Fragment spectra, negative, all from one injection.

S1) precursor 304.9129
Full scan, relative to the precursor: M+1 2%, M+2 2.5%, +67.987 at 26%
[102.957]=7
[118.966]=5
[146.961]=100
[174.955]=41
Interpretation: Reads as inorganic or metal-containing ion. tR 487 s. CE 40.

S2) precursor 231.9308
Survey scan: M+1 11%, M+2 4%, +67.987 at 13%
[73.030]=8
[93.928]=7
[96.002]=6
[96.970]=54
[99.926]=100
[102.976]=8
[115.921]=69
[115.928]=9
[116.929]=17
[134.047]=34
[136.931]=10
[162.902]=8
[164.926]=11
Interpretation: Reads as inorganic or metal-containing ion. tR 492 s. CE 40.

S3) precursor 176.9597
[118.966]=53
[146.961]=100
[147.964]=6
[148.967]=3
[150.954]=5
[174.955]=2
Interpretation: Reads as inorganic or metal-containing ion. The spectrum may be mixed. tR 476 s. CE 40.

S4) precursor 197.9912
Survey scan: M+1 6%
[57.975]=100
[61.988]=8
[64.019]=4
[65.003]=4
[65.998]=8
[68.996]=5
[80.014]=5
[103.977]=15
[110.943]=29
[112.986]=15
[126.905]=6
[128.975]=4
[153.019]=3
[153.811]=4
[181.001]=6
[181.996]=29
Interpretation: Reads as inorganic or metal-containing ion. tR 487 s. CE 40.

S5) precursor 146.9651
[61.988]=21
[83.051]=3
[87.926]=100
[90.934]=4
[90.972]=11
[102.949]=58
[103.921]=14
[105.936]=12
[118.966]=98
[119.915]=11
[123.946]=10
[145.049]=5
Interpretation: Reads as inorganic or metal-containing ion. The spectrum may be mixed. tR 472 s. CE 40.

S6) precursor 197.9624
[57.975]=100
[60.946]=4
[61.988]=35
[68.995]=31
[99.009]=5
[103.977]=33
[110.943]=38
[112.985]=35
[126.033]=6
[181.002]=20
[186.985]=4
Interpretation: Reads as inorganic or metal-containing ion. tR 477 s. CE 40.

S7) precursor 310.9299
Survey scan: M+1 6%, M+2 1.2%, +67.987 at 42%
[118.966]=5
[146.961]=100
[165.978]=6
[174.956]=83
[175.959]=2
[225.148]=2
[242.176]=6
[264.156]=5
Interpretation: Reads as inorganic or metal-containing ion. tR 489 s. CE 40.

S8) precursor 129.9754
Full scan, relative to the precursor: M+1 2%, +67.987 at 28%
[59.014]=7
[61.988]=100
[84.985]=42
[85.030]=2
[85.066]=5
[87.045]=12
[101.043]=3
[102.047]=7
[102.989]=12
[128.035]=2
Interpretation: No formula scored well. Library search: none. tR 493 s. CE 40.

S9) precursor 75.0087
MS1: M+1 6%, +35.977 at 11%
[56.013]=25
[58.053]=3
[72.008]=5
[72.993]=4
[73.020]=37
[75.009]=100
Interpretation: Tentative composition C2H3O3-. tR 486 s. CE 40.

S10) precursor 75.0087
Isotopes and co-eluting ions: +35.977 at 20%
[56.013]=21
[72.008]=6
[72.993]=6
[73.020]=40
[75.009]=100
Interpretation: Tentative composition C2H3O3-. tR 473 s. CE 40.

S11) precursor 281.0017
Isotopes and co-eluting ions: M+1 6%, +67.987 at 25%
[197.991]=100
[198.994]=8
[213.015]=53 [C7H5N2O6- (CHNaO2 lost)]
Interpretation: C8H6N2NaO8-; most likely C7H6N2O6 as [M-H+HCOONa]-. No structure assigned. Another ion of the same compound would help confirm this. tR 487 s. CE 40.

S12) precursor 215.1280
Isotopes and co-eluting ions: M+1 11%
[59.014]=5 [C2H3O2-]
[82.939]=3
[83.050]=3
[111.082]=4
[153.128]=90 [C10H17O- (CH2O3 lost)]
[154.132]=16
[197.118]=100 [C11H17O3- (H2O lost)]
[197.991]=5
[198.121]=16
[205.783]=4
[215.128]=52 [C11H19O4- (precursor)]
Interpretation: Tentatively Undecanedioic acid, O=C(O)CCCCCCCCCC(=O)O (C11H20O4, [M-H]-). tR 480 s. CE 40.
Candidates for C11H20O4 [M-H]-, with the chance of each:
- Undecanedioic acid, O=C(O)CCCCCCCCCC(=O)O 0.59
- something else 0.41

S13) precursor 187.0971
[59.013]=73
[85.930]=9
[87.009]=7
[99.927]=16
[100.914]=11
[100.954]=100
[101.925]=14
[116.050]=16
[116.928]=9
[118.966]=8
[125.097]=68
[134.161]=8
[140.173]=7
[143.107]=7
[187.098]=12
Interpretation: No formula scored well. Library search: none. The spectrum may be mixed. tR 476 s. CE 40.

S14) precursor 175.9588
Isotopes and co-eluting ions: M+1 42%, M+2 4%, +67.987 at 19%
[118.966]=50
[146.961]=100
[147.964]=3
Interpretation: Reads as inorganic or metal-containing ion. tR 491 s. CE 40.

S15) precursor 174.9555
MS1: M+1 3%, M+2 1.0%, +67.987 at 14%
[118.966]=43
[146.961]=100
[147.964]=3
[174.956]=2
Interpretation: Reads as calcium adduct ion (CaC3H3O6-). tR 485 s. CE 40.

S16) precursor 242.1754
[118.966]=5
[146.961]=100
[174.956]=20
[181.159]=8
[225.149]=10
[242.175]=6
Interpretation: C13H24NO3-; most likely C13H25NO3 as [M-H]-. No structure assigned. Some main peaks are unassigned, so the spectrum may be mixed. The spectrum may be mixed. tR 488 s. CE 40.

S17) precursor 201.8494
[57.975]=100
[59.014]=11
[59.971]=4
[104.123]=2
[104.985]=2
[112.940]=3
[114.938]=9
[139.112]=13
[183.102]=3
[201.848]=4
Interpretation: Reads as inorganic or metal-containing ion. The spectrum may be mixed. tR 487 s. CE 40.

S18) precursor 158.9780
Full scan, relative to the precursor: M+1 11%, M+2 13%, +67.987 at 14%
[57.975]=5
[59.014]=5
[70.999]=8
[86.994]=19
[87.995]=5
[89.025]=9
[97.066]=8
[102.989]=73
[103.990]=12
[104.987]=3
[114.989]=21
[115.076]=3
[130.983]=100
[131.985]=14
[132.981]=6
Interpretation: Losses from the precursor: CO to 130.983, CO2 to 114.989. No formula scored well. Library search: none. tR 484 s. CE 40.

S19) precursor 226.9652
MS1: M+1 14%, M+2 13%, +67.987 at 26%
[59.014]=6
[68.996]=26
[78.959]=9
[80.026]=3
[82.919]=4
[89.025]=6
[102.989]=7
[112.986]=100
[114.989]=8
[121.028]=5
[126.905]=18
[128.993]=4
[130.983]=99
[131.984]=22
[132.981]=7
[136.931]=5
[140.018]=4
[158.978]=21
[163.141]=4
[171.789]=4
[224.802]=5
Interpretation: Reads as inorganic or metal-containing ion. tR 489 s. CE 40.

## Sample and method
Sample origin: Caenorhabditis elegans
Fraction: 4.5-5 min
Method: negative mode
Treatment: heat shock
Sample: fractionation: fraction 4.5-5 min
Data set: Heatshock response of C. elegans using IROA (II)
